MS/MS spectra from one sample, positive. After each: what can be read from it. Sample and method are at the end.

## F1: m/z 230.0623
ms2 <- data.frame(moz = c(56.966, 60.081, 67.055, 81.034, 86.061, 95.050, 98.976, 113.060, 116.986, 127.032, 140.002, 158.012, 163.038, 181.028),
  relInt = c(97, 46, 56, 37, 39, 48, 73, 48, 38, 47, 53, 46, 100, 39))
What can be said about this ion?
By mass alone: 86.061 C4H8NO+, 60.081 C3H10N+. No confident formula. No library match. Energy setting: 27.5.

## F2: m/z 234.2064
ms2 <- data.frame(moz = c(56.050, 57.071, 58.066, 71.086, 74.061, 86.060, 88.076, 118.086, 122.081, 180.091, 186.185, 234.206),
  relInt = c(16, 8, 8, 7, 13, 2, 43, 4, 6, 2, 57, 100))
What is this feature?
Tentatively N,N-bis(2-hydroxyethyl)octan-1-amine oxide, CCCCCCCC[N+]([O-])(CCO)CCO (C12H27NO3, [M+H]+). Class: Organonitrogen compounds. Confidence 0.53. Energy setting: 27.5.
Peak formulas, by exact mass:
  234.206 precursor
  186.185 C11H24NO+ loss of CH4O2
  122.081 C4H12NO3+ loss of C8H16
  118.086 C5H12NO2+ loss of C7H16O
  88.076 C4H10NO+ loss of C8H18O2
  86.060 C4H8NO+ loss of C8H20O2
  74.061 C3H8NO+ loss of C9H20O2
  71.086 C5H11+ loss of C7H17NO3
  58.066 C3H8N+ loss of C9H20O3
  57.071 C4H9+ loss of C8H19NO3
  56.050 C3H6N+ loss of C9H22O3
Candidates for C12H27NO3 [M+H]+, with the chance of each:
  0.53 N,N-bis(2-hydroxyethyl)octan-1-amine oxide, CCCCCCCC[N+]([O-])(CCO)CCO
  0.03 CCCCC(CC)C[N+]([O-])(CCO)CCO (in silico)
  0.44 not listed

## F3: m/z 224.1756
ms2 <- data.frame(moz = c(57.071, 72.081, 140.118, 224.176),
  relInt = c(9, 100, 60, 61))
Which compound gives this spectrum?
C12H22N3O+; most likely C12H21N3O as [M+H]+. No structure assigned. Confidence 0.83. Energy setting: 27.5.
Peak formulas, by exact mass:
  224.176 precursor
  140.118 C7H14N3+ loss of C5H8O
  72.081 C4H10N+ loss of C8H12N2O
  57.071 C4H9+ loss of C8H13N3O

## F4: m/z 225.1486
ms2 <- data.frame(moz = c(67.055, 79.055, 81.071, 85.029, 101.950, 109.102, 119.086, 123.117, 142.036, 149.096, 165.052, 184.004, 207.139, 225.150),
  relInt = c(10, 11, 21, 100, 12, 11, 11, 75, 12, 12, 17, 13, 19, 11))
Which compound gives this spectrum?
C13H21O3+; most likely C13H20O3 as [M+H]+. No structure assigned. Confidence 0.83. Energy setting: 27.5.
Peak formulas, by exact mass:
  225.150 precursor
  207.139 C13H19O2+ loss of H2O
  149.096 C10H13O+ loss of C3H8O2
  123.117 C9H15+ loss of C4H6O3
  119.086 C9H11+ loss of C4H10O3
  109.102 C8H13+ loss of C5H8O3
  85.029 C4H5O2+ loss of C9H16O
  81.071 C6H9+ loss of C7H12O3
  79.055 C6H7+ loss of C7H14O3
  67.055 C5H7+ loss of C8H14O3

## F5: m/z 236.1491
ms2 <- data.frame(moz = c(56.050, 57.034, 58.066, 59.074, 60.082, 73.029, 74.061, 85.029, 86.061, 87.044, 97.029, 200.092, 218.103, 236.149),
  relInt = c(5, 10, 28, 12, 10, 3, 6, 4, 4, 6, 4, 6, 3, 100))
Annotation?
[M+H]+ of C10H21NO5, probably C[N+](C)(C)C(CCOCC(O)CO)C(=O)[O-]. Confidence 0.71. Energy setting: 27.5.
Peak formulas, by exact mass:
  236.149 precursor
  97.029 C5H5O2+ loss of C5H17NO3
  87.044 C4H7O2+ loss of C6H15NO3
  86.061 C4H8NO+ loss of C6H14O4
  85.029 C4H5O2+ loss of C6H17NO3
  74.061 C3H8NO+ loss of C7H14O4
  73.029 C3H5O2+ loss of C7H17NO3
  60.082 C3H10N+ protonated trimethylamine
  58.066 C3H8N+ loss of C7H14O5
  57.034 C3H5O+ loss of C7H17NO4
  56.050 C3H6N+ loss of C7H16O5
Candidates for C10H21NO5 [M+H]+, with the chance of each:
  0.71 C[N+](C)(C)C(CCOCC(O)CO)C(=O)[O-]
  0.29 not listed

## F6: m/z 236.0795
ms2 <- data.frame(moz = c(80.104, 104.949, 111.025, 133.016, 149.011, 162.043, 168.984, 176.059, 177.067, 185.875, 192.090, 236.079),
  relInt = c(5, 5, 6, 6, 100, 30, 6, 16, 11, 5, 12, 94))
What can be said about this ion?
Losses from the precursor: CO2 to 192.090, C2H4O2 to 176.059. No confident formula. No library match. Energy setting: 27.5.

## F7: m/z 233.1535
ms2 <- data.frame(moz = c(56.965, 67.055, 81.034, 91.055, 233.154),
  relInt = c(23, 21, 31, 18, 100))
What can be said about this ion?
The ion is C15H21O2+. Confidence 1.00. Energy setting: 27.5.
Peak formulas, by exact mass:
  233.154 precursor
  91.055 C7H7+ loss of C8H14O2
  81.034 C5H5O+ loss of C10H16O
  67.055 C5H7+ loss of C10H14O2
Candidates, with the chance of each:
  0.24 Ipomoeamarone, CC(C)CC(=O)CC1(C)CCC(c2ccoc2)O1 as [M+H-H2O]+
  0.07 OC1C2CC2C2C3CC(C4CC5OC5CC43)C12 as [M+H]+
  0.69 not listed

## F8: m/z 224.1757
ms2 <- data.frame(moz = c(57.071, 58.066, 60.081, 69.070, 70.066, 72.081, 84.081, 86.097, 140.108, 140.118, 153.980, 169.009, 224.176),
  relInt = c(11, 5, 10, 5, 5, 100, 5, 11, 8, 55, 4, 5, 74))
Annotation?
C12H22N3O+; most likely C12H21N3O as [M+H]+. No structure assigned. Confidence 0.81. Energy setting: 27.5.
Peak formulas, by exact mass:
  224.176 precursor
  140.118 C7H14N3+ loss of C5H8O
  140.108 C8H14NO+ loss of C4H8N2
  86.097 C5H12N+ loss of C7H10N2O
  84.081 C5H10N+ loss of C7H12N2O
  72.081 C4H10N+ loss of C8H12N2O
  70.066 C4H8N+ loss of C8H14N2O
  69.070 C5H9+ loss of C7H13N3O
  60.081 C3H10N+ loss of C9H12N2O
  58.066 C3H8N+ loss of C9H14N2O
  57.071 C4H9+ loss of C8H13N3O

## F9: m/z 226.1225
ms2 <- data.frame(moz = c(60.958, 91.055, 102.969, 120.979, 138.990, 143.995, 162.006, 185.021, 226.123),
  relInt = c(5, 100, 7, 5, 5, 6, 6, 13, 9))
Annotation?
Best ion formula, uncertain: C15H16NO+. This spectrum alone may not be enough to confirm it. Confidence 0.84. Energy setting: 27.5.
Peak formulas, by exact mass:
  226.123 precursor
  91.055 C7H7+ loss of C8H9NO

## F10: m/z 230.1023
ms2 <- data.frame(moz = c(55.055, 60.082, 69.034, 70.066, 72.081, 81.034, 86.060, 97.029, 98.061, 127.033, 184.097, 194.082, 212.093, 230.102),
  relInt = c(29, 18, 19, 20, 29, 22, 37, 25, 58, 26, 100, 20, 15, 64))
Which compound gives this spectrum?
[M+H-H2O]+ of C10H17NO6; probably Linamarin, CC(C)(C#N)OC1OC(CO)C(O)C(O)C1O or a near isomer. Confidence 0.80. Energy setting: 27.5.
Peak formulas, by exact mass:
  230.102 precursor
  212.093 C10H14NO4+ loss of H2O
  194.082 C10H12NO3+ loss of 2 H2O
  184.097 C9H14NO3+ loss of CH2O2
  98.061 C5H8NO+ loss of C5H8O4
  97.029 C5H5O2+ loss of C5H11NO3
  86.060 C4H8NO+ loss of C6H8O4
  81.034 C5H5O+ loss of C5H11NO4
  72.081 C4H10N+ loss of C6H6O5
  70.066 C4H8N+ loss of C6H8O5
  69.034 C4H5O+ loss of C6H11NO4
  60.082 C3H10N+ loss of C7H6O5
  55.055 C4H7+ loss of C6H9NO5
Candidates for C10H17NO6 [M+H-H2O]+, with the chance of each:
  0.46 Linamarin, CC(C)(C#N)OC1OC(CO)C(O)C(O)C1O
  0.54 not listed

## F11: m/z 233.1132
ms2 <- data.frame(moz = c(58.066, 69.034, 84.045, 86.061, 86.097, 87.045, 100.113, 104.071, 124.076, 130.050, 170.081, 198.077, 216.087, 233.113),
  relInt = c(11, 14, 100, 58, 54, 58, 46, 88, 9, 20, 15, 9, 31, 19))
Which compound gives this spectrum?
Tentatively gamma-Glutamyl-GABA, NC(CCC(=O)NCCCC(=O)O)C(=O)O (C9H16N2O5, [M+H]+). Class: Carboxylic acids and derivatives. Confidence 0.66. Energy setting: 27.5.
Peak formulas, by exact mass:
  233.113 precursor
  216.087 C9H14NO5+ loss of NH3
  198.077 C9H12NO4+ loss of H2O + NH3
  170.081 C8H12NO3+ loss of CH5NO2
  130.050 C5H8NO3+ loss of C4H9NO2
  124.076 C7H10NO+ loss of C2H7NO4
  104.071 C4H10NO2+ loss of C5H7NO3
  100.113 C6H14N+ loss of C3H3NO5
  87.045 C4H7O2+ loss of C5H10N2O3
  86.097 C5H12N+ loss of C4H5NO5
  86.061 C4H8NO+ loss of C5H9NO4
  84.045 C4H6NO+ loss of C5H11NO4
  69.034 C4H5O+ loss of C5H12N2O4
  58.066 C3H8N+ loss of C6H9NO5
Candidates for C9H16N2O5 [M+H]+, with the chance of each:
  0.66 gamma-Glutamyl-GABA, NC(CCC(=O)NCCCC(=O)O)C(=O)O
  0.34 not listed

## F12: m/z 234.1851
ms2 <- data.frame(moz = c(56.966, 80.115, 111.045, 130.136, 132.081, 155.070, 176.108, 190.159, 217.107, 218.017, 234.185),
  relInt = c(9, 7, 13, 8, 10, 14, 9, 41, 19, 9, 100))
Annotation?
Best ion formula, uncertain: C15H24NO+. Energy setting: 27.5.

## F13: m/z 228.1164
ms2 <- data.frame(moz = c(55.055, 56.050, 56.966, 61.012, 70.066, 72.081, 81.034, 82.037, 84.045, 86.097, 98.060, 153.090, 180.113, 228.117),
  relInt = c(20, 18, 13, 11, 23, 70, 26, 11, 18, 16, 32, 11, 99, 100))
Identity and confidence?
Best ion formula, uncertain: C10H18N3OS+. Confidence 0.72. Energy setting: 27.5.
Peak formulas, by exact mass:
  228.117 precursor
  180.113 C9H14N3O+ loss of CH4S
  153.090 C7H11N3O+•
  98.060 C5H8NO+ loss of C5H10N2S
  86.097 C5H12N+ loss of C5H6N2OS
  84.045 C4H6NO+ loss of C6H12N2S
  81.034 C5H5O+ loss of C5H13N3S
  72.081 C4H10N+ loss of C6H8N2OS
  70.066 C4H8N+ loss of C6H10N2OS
  61.012 C2H5S+ loss of C8H13N3O
  56.050 C3H6N+ loss of C7H12N2OS
  55.055 C4H7+ loss of C6H11N3OS

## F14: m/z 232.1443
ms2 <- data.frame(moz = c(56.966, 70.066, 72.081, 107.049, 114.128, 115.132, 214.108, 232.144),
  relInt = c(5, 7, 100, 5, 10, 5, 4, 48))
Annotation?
By mass alone: 114.128 C7H16N+, 107.049 C7H7O+, 72.081 C4H10N+. Tentative formulas, best first: C13H18N3O+ (38% of fragment height). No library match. Energy setting: 27.5.

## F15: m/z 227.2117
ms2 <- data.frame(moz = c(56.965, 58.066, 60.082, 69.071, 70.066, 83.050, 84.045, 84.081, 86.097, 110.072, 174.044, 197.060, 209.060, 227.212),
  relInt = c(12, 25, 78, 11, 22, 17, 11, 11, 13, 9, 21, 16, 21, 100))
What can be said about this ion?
Best ion formula, uncertain: C13H27N2O+. Confidence 0.80. Energy setting: 27.5.
Peak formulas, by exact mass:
  227.212 precursor
  86.097 C5H12N+ loss of C8H15NO
  84.081 C5H10N+ loss of C8H17NO
  84.045 C4H6NO+ loss of C9H21N
  83.050 C5H7O+ loss of C8H20N2
  70.066 C4H8N+ loss of C9H19NO
  69.071 C5H9+ loss of C8H18N2O
  60.082 C3H10N+ loss of C10H17NO
  58.066 C3H8N+ loss of C10H19NO
Candidates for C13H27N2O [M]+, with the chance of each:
  0.10 trimethyl-[[[(E)-non-4-enoyl]amino]methyl]azanium, CCCCC=CCCC(=O)NC[N+](C)(C)C
  0.08 trimethyl-[[[(E)-non-2-enoyl]amino]methyl]azanium, CCCCCCC=CC(=O)NC[N+](C)(C)C
  0.82 not listed

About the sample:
Species named by the depositors: Physcomitrium patens
Acquired on: Q Exactive
Project: Reference metabolome of Physcomitrium patens, several tissues, redundant spectra removed
